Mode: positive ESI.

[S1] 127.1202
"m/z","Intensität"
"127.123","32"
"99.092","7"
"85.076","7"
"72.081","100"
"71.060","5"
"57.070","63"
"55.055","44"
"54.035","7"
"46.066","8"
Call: Low-mass fragments fit 46.066 C2H8N+. It comes off at 10.5 min.

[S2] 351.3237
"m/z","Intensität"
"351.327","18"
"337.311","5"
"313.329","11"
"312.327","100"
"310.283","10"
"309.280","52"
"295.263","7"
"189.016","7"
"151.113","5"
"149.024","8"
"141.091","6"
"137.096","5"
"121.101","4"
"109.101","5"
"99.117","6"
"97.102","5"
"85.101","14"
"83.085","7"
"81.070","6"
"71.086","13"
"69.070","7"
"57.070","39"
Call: Precursor loses C3H6 to 309.280. Low-mass fragments fit 141.091 C8H13O2+, 109.101 C8H13+, 99.117 C7H15+, 97.102 C7H13+, 85.101 C6H13+, 83.085 C6H11+, 81.070 C6H9+, 71.086 C5H11+, 69.070 C5H9+, 57.070 C4H9+. It comes off at 10.6 min.

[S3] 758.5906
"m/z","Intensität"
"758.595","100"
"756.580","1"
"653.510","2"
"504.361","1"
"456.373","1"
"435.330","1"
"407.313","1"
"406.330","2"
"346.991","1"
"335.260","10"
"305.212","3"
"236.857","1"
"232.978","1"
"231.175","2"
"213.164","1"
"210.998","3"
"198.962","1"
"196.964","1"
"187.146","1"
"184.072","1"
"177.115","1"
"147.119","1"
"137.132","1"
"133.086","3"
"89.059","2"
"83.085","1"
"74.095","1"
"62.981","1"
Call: Low-mass fragments fit 137.132 C10H17+, 89.059 C4H9O2+, 83.085 C6H11+. Often a marker: 89.059 (polyethylene glycol unit); isomers are possible. It comes off at 10.6 min.

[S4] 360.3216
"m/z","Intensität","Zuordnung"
"360.324","18","C22H43NNaO+ (precursor)"
"358.263","18",""
"357.265","12",""
"323.290","28",""
"321.314","58",""
"321.204","30",""
"319.260","31",""
"317.246","22",""
"312.327","9","C20H42NO+ loss of C2HNa"
"279.988","14",""
"256.010","13",""
"253.989","10",""
"237.185","10",""
"222.149","15",""
"219.020","10",""
"207.113","11",""
"193.125","13",""
"179.143","9","C12H19O+"
"177.129","15",""
"165.096","8",""
"153.092","11",""
"149.023","11",""
"137.097","33","C9H13O+"
"123.116","14","C9H15+"
"109.101","23","C8H13+"
"85.101","29","C6H13+"
"71.086","23","C5H11+"
"57.070","100","C4H9+"
Call: Likely the lipid FA 22:1 amide (C22H43NO, [M+Na]+). This ion alone may not settle the call. Estimated probability 0.85. It comes off at 10.7 min.

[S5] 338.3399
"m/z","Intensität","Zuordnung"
"338.342","10","C22H44NO+ (precursor)"
"303.305","6","C22H39+ loss of H2O + NH3"
"163.148","6","C12H19+"
"149.133","14","C11H17+"
"142.123","8","C8H16NO+"
"139.112","10","C9H15O+"
"135.117","19","C10H15+"
"128.107","12","C7H14NO+"
"125.097","9","C8H13O+"
"123.117","8","C9H15+"
"121.101","17","C9H13+"
"114.091","20","C6H12NO+"
"111.117","28","C8H15+"
"109.101","22","C8H13+"
"107.086","11","C8H11+"
"100.076","22","C5H10NO+"
"97.101","58","C7H13+"
"95.086","35","C7H11+"
"93.070","16","C7H9+"
"85.101","29","C6H13+"
"83.086","74","C6H11+"
"81.070","30","C6H9+"
"71.086","51","C5H11+"
"69.070","89","C5H9+"
"67.054","14","C5H7+"
"58.074","6",""
"57.070","100","C4H9+"
"55.055","52","C4H7+"
Call: Likely the lipid FA 22:1 amide (C22H43NO, [M+H]+). A better scan would help confirm this. Estimated probability 0.86. It comes off at 10.7 min.

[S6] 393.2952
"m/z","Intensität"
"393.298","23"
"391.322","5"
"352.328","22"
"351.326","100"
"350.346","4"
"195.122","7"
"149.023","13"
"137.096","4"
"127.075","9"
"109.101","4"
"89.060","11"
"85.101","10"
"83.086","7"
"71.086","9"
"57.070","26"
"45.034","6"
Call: Best ion formula, uncertain: C22H42NaO4+. Some main peaks are unassigned, so the spectrum may be mixed. It comes off at 10.7 min.

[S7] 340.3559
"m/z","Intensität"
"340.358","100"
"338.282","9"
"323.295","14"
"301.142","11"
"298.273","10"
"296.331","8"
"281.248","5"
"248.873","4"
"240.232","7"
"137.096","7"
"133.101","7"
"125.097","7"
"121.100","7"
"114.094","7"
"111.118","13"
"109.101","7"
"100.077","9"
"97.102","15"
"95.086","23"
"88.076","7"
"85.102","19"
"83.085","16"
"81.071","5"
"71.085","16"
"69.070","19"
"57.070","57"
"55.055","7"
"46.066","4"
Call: Ranked ion formulas (unconfirmed): C22H46NO+ 0.65. If right, neutral C22H45NO, [M+H]+. If C22H46NO+: peaks explained: 296.331 C20H42N+, 240.232 C15H30NO+, 121.100 C9H13+, 111.118 C8H15+, 109.101 C8H13+, 97.102 C7H13+, 95.086 C7H11+, 88.076 C4H10NO+, 85.102 C6H13+, 83.085 C6H11+, 81.071 C6H9+, 71.085 C5H11+, 69.070 C5H9+, 57.070 C4H9+, 55.055 C4H7+, 46.066 C2H8N+. It comes off at 10.9 min.

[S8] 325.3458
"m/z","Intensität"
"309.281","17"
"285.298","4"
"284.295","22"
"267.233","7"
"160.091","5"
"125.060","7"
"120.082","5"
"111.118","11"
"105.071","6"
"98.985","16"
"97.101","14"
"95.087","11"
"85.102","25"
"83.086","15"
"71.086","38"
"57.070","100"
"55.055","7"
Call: Low-mass fragments fit 111.118 C8H15+, 105.071 C8H9+, 97.101 C7H13+, 85.102 C6H13+, 83.086 C6H11+, 71.086 C5H11+, 57.070 C4H9+, 55.055 C4H7+. Ranked ion formulas (unconfirmed): C22H45O+ 0.48. It comes off at 11.0 min.

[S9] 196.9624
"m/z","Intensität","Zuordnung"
"196.963","38","C5H10BrOS+ (precursor)"
"181.940","6",""
"156.952","5",""
"155.154","9",""
"108.947","58",""
"106.949","100","C2H4Br+ loss of C3H6OS"
"103.022","9","C4H7OS+ loss of CH3Br"
"72.081","14",""
"61.011","87","C2H5S+"
Call: Best ion formula, uncertain: C5H10BrOS+. Estimated probability 0.61. It comes off at 11.0 min.
Ranked candidates for C5H10BrOS [M]+: C[S+](C)CC(=O)CBr (in silico), p=5%; CC(Br)C(=O)[S+](C)C (in silico), p=4%; CC(=O)C(Br)[S+](C)C (in silico), p=3%; none of these, p=88%

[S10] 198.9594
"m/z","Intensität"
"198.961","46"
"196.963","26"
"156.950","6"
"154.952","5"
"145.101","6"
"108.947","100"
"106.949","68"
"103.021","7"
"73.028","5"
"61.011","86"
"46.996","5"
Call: No annotation. It comes off at 11.1 min.

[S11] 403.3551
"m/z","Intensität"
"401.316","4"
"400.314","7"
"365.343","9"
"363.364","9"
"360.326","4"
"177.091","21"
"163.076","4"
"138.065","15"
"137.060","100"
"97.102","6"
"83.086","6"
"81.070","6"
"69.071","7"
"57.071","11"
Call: Ranked ion formulas (unconfirmed): C27H47O2+ 0.82. If C27H47O2+: main product ions: 365.343 C24H45O2+, 177.091 C11H13O2+, 163.076 C10H11O2+, 137.060 C8H9O2+, 97.102 C7H13+, 83.086 C6H11+, 81.070 C6H9+, 69.071 C5H9+, 57.071 C4H9+. It comes off at 11.2 min.

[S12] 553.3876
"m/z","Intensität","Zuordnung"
"553.391","19","C30H58NaO5S+ (precursor)"
"314.184","15",""
"313.181","100","C15H30NaO3S+"
"263.198","7","C15H28NaO2+"
Call: C30H58NaO5S+; most likely C30H58O5S as [M+Na]+. No structure assigned. Estimated probability 0.71. It comes off at 11.3 min.
Ranked candidates for C30H58O5S [M+Na]+: Didodecyl 3,3'-sulphinylbispropionate, CCCCCCCCCCCCOC(=O)CC[S+]([O-])CCC(=O)OCCCCCCCCCCCC, p=37%; none of these, p=63%

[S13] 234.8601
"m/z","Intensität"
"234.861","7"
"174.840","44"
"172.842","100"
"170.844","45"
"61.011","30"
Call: Reads as inorganic or metal-containing ion. Estimated probability 0.80. It comes off at 11.4 min.

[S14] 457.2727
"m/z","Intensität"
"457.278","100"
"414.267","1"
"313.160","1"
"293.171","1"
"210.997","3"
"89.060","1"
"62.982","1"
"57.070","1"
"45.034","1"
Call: Low-mass fragments fit 89.060 C4H9O2+, 57.070 C4H9+, 45.034 C2H5O+. Often a marker: 89.060 (polyethylene glycol unit); isomers are possible. It comes off at 11.6 min.

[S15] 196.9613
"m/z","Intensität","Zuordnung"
"196.963","38","C5H10BrOS+ (precursor)"
"183.938","4",""
"181.940","5",""
"156.950","6",""
"155.154","13",""
"154.953","9","C3H8BrS+ loss of C2H2O"
"108.947","62",""
"106.949","100","C2H4Br+ loss of C3H6OS"
"103.021","8","C4H7OS+ loss of CH3Br"
"72.081","13",""
"62.019","49",""
"61.011","84","C2H5S+"
Call: Best ion formula, uncertain: C5H10BrOS+. Estimated probability 0.61. It comes off at 11.7 min.
Ranked candidates for C5H10BrOS [M]+: C[S+](C)CC(=O)CBr (in silico), p=5%; CC(Br)C(=O)[S+](C)C (in silico), p=4%; CC(=O)C(Br)[S+](C)C (in silico), p=3%; none of these, p=88%

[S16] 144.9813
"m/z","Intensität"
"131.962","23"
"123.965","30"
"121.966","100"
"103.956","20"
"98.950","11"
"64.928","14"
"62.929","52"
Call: Reads as inorganic or metal-containing ion. Estimated probability 0.80. It comes off at 11.8 min.

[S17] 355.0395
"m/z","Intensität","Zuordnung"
"312.328","8",""
"295.264","5",""
"189.016","100","C8H6NaO4+"
"73.029","11","C3H5O2+"
"57.070","11",""
Call: Best ion formula, uncertain: C16H12NaO8+. Estimated probability 0.77. It comes off at 11.9 min.

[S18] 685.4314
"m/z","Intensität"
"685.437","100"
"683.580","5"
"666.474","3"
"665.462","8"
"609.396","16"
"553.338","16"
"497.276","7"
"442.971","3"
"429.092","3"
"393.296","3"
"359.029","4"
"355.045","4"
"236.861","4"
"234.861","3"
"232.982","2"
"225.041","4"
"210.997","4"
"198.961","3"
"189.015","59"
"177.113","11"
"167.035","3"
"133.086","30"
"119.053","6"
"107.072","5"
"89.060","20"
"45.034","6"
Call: Best ion formula, uncertain: C42H63NaO4P+. This ion alone may not settle the call. It comes off at 11.9 min.

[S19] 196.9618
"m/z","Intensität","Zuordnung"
"196.964","38","C5H10BrOS+ (precursor)"
"181.940","5",""
"155.155","11",""
"108.947","49",""
"106.949","100","C2H4Br+ loss of C3H6OS"
"103.022","6","C4H7OS+ loss of CH3Br"
"72.081","11",""
"61.011","91","C2H5S+"
Call: Best ion formula, uncertain: C5H10BrOS+. Estimated probability 0.61. It comes off at 12.1 min.
Ranked candidates for C5H10BrOS [M]+: C[S+](C)CC(=O)CBr (in silico), p=5%; CC(Br)C(=O)[S+](C)C (in silico), p=4%; CC(=O)C(Br)[S+](C)C (in silico), p=3%; none of these, p=88%

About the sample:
Organism or sample type: Taonia atomaria
Mass spectrometer: LCMS-qTOF
Preparation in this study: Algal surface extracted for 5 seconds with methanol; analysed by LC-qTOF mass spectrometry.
This injection: extract: methanol, 5 s surface rinse; material: algal surface extract
Dataset: Taonia atomaria COHESION project surface extract
Tags: Seaweed, Surface, Brown algae, Surface metabolites
MassIVE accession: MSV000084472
